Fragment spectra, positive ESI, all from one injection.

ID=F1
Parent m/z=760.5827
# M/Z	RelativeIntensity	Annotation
184.073	100	C5H15NO4P+
185.075	5
760.581	17	precursor
//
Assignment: Ion C42H83NO8P+, likely [M+H]+ of C42H82NO8P; structure open. Elutes at 4.5 min. Collision energy 20.

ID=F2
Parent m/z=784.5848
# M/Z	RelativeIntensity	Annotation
184.073	100	C5H15NO4P+
185.076	3
784.583	21	precursor
//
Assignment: Ion C44H83NO8P+, likely [M+H]+ of C44H82NO8P; structure open. Elutes at 4.5 min. Collision energy 20.

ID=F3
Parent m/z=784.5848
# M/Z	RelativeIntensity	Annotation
184.073	100	C5H15NO4P+
185.077	5
784.583	18	precursor
//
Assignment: Ion C44H83NO8P+, likely [M+H]+ of C44H82NO8P; structure open. Elutes at 4.5 min. Collision energy 20.

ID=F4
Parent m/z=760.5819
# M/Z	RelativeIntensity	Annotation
184.073	100	C5H15NO4P+
185.071	4
185.080	3
760.584	20	precursor
//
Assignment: Probably PC 34:1, C42H82NO8P, as [M+H]+. Elutes at 4.5 min. Collision energy 20.

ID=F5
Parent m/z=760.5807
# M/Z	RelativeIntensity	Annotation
184.073	100	C5H15NO4P+
185.076	7
760.583	20	precursor
//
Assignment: Ion C42H83NO8P+, likely [M+H]+ of C42H82NO8P; structure open. Likely class: Glycerophospholipids. Elutes at 4.5 min. Collision energy 20.

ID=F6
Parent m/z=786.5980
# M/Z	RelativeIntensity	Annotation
184.073	100	C5H15NO4P+
185.079	7
786.598	19	precursor
//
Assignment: Composition C44H85NO8P+; not identified further. Likely class: Glycerophospholipids. This scan alone may not settle the call. Elutes at 4.6 min. Collision energy 20.

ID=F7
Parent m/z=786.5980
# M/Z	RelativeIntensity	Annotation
184.073	100	C5H15NO4P+
185.077	6
786.601	27	precursor
//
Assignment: Composition C44H85NO8P+; not identified further. This scan alone may not settle the call. Elutes at 4.6 min. Collision energy 20.

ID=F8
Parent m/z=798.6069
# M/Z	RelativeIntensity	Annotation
101.059	6	C5H9O2+
184.073	100	C5H15NO4P+
185.083	15
261.213	11
261.229	13
262.231	7
317.246	8	C21H33O2+
335.245	22
335.261	23
336.272	15	C17H38NO5+
341.298	16
341.317	15	C25H41+
342.302	5
342.318	6
601.482	8	C38H65O5+
601.513	13
602.514	6
619.518	10
//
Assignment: Ion C45H85NO8P+, likely [M+H]+ of C45H84NO8P; structure open. This scan alone may not settle the call. Elutes at 4.6 min. Collision energy 20.

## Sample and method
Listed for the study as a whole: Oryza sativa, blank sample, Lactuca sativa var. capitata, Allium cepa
Mass spectrometer: Waters Xevo G2 Q-Tof
Run details: growth med: soil (promix and vermiculite); organism: Lactuca sativa var. crispa; tissue: leaf, stem
Title: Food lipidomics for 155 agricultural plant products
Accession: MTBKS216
